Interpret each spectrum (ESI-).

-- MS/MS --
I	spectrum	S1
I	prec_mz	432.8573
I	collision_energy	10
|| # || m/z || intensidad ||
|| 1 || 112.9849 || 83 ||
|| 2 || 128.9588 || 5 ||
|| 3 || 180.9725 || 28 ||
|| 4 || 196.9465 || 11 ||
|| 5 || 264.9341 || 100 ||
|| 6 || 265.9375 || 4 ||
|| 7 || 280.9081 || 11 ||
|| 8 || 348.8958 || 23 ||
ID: Reads as inorganic or metal-containing ion. This scan alone may not settle the call. Estimated probability 0.78.

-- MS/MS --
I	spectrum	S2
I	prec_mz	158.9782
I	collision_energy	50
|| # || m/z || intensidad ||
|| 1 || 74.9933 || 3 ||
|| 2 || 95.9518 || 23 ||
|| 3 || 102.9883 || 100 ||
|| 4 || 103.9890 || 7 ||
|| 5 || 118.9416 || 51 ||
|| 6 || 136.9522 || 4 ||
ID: Reads as inorganic or metal-containing ion. Estimated probability 0.80.

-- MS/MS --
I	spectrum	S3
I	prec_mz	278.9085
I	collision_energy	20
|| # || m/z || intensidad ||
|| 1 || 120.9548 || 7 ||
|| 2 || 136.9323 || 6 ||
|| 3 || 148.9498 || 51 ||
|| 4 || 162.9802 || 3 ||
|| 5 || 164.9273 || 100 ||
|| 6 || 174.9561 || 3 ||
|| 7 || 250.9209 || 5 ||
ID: Reads as inorganic or metal-containing ion. Estimated probability 0.80.

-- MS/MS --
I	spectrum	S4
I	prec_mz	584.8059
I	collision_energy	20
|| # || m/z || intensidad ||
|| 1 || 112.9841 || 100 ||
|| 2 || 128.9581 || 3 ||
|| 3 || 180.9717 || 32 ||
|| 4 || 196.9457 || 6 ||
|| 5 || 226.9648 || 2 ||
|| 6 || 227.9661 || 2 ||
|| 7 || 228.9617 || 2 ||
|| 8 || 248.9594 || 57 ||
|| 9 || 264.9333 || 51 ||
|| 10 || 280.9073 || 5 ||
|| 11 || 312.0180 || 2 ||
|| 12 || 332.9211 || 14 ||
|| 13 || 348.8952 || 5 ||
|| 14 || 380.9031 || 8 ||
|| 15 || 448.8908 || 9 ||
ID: Reads as inorganic or metal-containing ion. Estimated probability 0.80.

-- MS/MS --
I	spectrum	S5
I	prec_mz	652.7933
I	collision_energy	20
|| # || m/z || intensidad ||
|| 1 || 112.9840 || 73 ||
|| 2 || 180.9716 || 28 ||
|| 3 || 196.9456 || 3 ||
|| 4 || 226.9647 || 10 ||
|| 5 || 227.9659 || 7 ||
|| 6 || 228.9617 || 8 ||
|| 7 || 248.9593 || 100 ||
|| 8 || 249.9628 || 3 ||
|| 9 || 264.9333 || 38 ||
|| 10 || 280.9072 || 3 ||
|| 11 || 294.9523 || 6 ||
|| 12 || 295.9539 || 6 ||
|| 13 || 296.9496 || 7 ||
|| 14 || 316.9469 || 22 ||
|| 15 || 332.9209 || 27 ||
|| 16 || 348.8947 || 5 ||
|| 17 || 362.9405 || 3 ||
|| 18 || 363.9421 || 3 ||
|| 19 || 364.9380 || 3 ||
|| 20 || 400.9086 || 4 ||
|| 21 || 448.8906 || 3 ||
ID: Reads as inorganic or metal-containing ion. Estimated probability 0.80.

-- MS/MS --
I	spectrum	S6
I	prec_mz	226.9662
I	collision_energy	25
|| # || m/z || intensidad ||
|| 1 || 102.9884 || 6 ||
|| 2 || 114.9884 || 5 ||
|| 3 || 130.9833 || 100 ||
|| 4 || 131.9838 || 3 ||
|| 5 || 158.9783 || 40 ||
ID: Reads as inorganic or metal-containing ion. This scan alone may not settle the call. Estimated probability 0.76.

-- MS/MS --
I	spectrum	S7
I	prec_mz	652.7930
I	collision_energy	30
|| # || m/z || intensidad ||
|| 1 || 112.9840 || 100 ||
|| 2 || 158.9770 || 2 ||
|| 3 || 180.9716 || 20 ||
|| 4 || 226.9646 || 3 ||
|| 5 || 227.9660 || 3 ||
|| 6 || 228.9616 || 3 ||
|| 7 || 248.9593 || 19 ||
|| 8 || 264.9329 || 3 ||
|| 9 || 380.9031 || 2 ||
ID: Reads as inorganic or metal-containing ion. Estimated probability 0.80.

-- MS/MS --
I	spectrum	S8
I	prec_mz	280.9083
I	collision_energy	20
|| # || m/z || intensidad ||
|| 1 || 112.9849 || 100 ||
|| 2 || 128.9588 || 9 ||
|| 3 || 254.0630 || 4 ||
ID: Reads as inorganic or metal-containing ion. Estimated probability 0.80.

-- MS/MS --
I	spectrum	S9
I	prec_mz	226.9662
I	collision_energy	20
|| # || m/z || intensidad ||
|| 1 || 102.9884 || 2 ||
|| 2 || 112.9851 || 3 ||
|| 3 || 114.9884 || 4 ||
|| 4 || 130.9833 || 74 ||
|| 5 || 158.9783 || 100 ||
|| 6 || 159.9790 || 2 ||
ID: Reads as inorganic or metal-containing ion. Estimated probability 0.80.

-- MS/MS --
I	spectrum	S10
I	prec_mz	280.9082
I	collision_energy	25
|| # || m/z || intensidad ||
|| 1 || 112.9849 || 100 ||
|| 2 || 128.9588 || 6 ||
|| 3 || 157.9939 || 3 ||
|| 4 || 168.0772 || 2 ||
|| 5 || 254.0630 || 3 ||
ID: Probably not a sample metabolite as such: salt cluster ion, C4H4O8NaK2-. Estimated probability 0.94.

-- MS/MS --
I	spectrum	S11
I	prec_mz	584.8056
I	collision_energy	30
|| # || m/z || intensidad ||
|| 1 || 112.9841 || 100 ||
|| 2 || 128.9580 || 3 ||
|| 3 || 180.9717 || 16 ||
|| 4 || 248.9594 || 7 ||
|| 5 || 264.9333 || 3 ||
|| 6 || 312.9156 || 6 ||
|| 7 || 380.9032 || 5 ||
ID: Reads as inorganic or metal-containing ion. Estimated probability 0.80.

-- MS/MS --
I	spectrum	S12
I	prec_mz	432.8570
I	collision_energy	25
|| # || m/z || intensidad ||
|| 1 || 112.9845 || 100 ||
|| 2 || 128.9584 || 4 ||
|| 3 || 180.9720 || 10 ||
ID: Reads as inorganic or metal-containing ion. Estimated probability 0.80.

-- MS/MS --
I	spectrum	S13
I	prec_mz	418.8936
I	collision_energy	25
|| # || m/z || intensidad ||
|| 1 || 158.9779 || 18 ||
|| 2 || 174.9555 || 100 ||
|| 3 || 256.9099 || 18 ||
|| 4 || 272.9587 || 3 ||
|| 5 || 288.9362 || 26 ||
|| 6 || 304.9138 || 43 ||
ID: Reads as inorganic or metal-containing ion. Estimated probability 0.80.

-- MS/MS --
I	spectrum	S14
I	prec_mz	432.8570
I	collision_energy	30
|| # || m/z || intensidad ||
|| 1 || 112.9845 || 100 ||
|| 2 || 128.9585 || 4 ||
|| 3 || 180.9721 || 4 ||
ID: Reads as inorganic or metal-containing ion. Estimated probability 0.80.

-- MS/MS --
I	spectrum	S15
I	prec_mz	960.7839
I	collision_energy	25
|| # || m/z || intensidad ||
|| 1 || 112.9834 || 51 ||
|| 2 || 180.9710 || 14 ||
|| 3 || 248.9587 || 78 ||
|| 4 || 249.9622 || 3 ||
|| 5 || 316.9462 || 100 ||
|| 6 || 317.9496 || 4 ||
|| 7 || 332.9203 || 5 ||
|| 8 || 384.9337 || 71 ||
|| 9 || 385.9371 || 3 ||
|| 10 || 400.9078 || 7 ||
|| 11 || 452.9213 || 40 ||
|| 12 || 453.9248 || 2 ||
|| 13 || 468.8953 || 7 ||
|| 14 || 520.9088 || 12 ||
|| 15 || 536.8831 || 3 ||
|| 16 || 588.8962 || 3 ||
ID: Probably not a sample metabolite as such: salt cluster ion, C14H10O24F6Na9K2-. Estimated probability 0.71.

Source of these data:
Species named by the depositors: Homo sapiens
Project: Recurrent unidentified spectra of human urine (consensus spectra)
